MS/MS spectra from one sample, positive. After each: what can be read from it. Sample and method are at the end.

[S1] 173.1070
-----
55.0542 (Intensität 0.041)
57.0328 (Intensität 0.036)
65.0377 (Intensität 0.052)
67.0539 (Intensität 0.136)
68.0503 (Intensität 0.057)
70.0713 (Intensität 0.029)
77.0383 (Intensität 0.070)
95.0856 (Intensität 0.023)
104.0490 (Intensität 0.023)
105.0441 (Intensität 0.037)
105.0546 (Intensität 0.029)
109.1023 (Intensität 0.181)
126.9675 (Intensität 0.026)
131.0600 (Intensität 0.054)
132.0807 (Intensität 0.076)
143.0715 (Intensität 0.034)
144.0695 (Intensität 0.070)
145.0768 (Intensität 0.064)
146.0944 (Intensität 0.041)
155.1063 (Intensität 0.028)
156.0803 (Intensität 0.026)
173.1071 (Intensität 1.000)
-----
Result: Precursor loses NH3 to 156.0803, C2H4 to 145.0768, C3H6 to 131.0600, C5H8 to 105.0441. Tentative composition C11H13N2+. RT 19.1 min.

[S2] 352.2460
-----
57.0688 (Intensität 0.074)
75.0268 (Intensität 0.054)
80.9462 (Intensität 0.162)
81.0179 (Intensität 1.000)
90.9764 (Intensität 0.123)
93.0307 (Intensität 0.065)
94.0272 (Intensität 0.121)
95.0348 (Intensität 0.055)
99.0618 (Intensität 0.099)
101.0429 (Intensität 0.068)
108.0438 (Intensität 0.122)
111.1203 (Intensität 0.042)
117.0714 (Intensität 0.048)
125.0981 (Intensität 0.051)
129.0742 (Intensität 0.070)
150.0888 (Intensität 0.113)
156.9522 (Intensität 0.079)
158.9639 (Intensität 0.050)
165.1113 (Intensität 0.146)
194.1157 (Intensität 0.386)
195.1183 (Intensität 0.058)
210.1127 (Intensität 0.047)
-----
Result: Ion C18H35NNaO4+, likely [M+Na]+ of C18H35NO4; structure open. This scan alone may not settle the call. RT 19.0 min.
Ranked candidates for C18H35NO4 [M+Na]+: CCCCCCCCC1OOC(CCCCCCCC(N)=O)O1 (in silico): 0.11 | none of these: 0.89

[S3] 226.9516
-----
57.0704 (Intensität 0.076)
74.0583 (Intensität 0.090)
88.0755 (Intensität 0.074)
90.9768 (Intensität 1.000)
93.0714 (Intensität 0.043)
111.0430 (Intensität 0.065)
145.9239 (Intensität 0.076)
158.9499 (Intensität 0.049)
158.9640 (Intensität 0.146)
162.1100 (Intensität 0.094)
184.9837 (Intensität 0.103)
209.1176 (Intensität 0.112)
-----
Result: Likely salt cluster ion: C3HO4F3Na3+. RT 19.0 min.

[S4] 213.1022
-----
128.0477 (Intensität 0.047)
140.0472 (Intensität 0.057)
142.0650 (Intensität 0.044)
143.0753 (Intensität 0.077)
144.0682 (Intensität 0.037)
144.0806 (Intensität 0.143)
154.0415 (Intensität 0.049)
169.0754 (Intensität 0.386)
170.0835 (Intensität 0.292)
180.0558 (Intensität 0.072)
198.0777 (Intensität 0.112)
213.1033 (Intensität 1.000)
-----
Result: [M+H]+ of C13H12N2O, probably Harmine, COc1ccc2c(c1)[nH]c1c(C)nccc12. Likely class: Harmala alkaloids. RT 19.1 min.
Ranked candidates for C13H12N2O [M+H]+: Harmine, COc1ccc2c(c1)[nH]c1c(C)nccc12: 0.84 | none of these: 0.16

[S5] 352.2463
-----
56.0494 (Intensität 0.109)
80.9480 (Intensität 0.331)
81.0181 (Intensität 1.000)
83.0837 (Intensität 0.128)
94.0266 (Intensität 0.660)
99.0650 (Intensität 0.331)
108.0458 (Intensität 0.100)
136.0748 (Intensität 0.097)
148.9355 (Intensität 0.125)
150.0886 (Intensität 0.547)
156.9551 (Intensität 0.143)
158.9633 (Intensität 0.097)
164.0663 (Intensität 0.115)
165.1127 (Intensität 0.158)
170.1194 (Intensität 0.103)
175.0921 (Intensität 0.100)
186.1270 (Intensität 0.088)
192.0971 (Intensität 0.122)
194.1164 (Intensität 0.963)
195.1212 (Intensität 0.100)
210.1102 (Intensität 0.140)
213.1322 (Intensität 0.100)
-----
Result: Tentative composition C18H35NNaO4+. This scan alone may not settle the call. RT 19.1 min.

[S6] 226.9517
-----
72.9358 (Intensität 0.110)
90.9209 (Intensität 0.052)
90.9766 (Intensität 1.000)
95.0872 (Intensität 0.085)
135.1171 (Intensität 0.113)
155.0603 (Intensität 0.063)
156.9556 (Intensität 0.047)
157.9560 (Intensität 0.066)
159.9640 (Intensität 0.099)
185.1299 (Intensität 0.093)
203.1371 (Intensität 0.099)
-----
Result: Likely inorganic or metal-containing ion. RT 19.0 min.

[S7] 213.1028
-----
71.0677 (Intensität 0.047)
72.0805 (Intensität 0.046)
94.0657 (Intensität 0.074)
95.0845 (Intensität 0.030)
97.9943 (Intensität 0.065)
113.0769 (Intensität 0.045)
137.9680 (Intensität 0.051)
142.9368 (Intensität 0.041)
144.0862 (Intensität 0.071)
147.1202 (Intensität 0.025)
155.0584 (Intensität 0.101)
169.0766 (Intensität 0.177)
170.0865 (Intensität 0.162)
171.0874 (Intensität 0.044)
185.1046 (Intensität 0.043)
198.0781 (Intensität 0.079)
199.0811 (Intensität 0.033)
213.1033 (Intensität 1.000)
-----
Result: Ion C13H13N2O+, likely [M+H]+ of C13H12N2O; structure open. RT 19.1 min.

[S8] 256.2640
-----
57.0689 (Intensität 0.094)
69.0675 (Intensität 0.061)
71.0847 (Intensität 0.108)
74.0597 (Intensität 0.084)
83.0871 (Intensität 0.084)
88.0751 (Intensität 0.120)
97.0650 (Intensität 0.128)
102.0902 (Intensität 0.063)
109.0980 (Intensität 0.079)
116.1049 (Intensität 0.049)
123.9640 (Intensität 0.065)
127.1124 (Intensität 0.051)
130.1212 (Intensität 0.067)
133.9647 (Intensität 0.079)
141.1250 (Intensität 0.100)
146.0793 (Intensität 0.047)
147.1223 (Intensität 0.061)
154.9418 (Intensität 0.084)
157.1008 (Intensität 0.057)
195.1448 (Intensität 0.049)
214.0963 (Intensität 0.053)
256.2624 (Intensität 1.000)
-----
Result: [M+H]+ of C16H33NO; a weak lead is Palmitamide, CCCCCCCCCCCCCCCC(N)=O or something close to it. RT 19.1 min.

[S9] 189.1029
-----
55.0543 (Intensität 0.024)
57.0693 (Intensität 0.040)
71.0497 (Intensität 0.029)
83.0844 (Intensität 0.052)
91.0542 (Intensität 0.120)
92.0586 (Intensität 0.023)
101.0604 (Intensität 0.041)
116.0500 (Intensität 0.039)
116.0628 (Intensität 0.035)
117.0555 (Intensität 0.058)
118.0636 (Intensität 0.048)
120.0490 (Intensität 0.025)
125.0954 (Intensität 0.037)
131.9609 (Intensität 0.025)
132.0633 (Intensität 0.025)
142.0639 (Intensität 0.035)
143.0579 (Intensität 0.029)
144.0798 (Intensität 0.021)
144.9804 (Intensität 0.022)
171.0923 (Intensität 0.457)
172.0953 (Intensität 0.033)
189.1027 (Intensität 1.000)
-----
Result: Precursor loses H2O to 171.0923. Tentative composition C11H13N2O+. RT 19.0 min.

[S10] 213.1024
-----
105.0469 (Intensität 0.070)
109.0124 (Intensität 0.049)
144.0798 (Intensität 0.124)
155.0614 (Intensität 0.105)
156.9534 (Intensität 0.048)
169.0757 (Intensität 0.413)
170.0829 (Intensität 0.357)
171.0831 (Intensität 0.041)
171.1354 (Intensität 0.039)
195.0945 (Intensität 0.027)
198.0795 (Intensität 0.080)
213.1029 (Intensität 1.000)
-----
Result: Composition C13H13N2O+; not identified further. This scan alone may not settle the call. RT 19.1 min.

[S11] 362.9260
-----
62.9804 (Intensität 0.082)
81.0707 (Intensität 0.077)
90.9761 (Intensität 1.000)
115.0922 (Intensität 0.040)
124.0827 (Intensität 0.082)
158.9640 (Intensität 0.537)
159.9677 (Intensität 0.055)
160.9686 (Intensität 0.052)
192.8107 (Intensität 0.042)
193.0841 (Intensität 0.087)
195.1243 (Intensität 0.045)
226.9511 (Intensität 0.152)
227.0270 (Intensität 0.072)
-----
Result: Likely salt cluster ion: C5H5O10Na6+. RT 19.0 min.

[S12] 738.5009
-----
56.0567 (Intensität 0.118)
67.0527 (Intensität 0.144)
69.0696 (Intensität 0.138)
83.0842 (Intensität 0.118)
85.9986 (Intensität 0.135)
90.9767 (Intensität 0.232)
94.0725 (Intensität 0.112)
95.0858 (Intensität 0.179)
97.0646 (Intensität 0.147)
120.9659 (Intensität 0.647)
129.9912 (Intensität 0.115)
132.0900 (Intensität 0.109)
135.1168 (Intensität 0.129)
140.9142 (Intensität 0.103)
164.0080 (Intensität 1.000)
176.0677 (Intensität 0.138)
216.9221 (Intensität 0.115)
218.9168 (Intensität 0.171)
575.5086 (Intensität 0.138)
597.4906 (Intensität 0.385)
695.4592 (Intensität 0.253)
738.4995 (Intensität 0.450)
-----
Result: Tentative composition C39H74NNaO8P+. Another ion of the same compound would help confirm this. RT 19.1 min.

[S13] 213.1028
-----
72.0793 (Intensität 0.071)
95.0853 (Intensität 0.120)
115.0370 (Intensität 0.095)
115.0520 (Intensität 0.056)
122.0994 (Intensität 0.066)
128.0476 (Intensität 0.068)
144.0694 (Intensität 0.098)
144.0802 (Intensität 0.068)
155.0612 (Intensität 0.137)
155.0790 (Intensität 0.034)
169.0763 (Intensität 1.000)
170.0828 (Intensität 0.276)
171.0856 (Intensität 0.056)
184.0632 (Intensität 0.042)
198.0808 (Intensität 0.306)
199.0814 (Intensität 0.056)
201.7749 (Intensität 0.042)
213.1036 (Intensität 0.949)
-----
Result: [M+H]+ of C13H12N2O; a weak lead is Harmine, COc1ccc2c(c1)[nH]c1c(C)nccc12 or something close to it. This scan alone may not settle the call. RT 19.0 min.
Ranked candidates for C13H12N2O [M+H]+: Harmine, COc1ccc2c(c1)[nH]c1c(C)nccc12: 0.35 | 6-Methoxyharman, COc1ccc2[nH]c3c(C)nccc3c2c1: 0.10 | 7-methoxy-1-methyl-2H-pyrido[3,4-b]indole, COc1ccc2c3cc[nH]c(C)c-3nc2c1: 0.05 | none of these: 0.50

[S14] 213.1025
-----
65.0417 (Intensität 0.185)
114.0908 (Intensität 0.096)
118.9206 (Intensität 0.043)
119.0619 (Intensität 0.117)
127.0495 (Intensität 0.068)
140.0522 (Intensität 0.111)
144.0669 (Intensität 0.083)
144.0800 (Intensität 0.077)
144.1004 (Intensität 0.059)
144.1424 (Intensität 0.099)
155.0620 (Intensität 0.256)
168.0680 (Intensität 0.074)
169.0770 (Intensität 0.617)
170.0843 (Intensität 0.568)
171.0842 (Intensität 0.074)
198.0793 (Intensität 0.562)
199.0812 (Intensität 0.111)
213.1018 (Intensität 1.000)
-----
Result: Ion C13H13N2O+, likely [M+H]+ of C13H12N2O; structure open. This scan alone may not settle the call. RT 19.0 min.
Ranked candidates for C13H12N2O [M+H]+: Harmine, COc1ccc2c(c1)[nH]c1c(C)nccc12: 0.39 | 6-Methoxyharman, COc1ccc2[nH]c3c(C)nccc3c2c1: 0.10 | none of these: 0.51

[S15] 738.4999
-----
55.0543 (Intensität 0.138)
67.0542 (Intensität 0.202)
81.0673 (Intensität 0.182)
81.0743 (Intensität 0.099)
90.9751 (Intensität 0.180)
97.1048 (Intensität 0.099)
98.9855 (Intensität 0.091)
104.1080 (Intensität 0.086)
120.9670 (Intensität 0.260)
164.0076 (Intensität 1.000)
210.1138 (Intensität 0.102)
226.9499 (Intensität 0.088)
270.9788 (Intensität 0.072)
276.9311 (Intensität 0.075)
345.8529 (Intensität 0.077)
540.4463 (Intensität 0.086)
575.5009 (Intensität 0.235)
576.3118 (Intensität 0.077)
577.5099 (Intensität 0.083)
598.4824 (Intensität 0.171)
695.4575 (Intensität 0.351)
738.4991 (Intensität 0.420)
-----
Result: By mass alone: 67.0542 C5H7+, 55.0543 C4H7+. RT 19.1 min.

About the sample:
Organism: Pseudomonas aeruginosa
MS platform: timsTOF Pro
Material: bacterial cell pellet
Extract: methanol
Strain: isolate ESP046
Medium: LB medium
Time: grown to OD600 about 2
Method: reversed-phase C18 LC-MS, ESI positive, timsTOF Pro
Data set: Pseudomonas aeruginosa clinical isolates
Tags: Pseudomonas aeruginosa
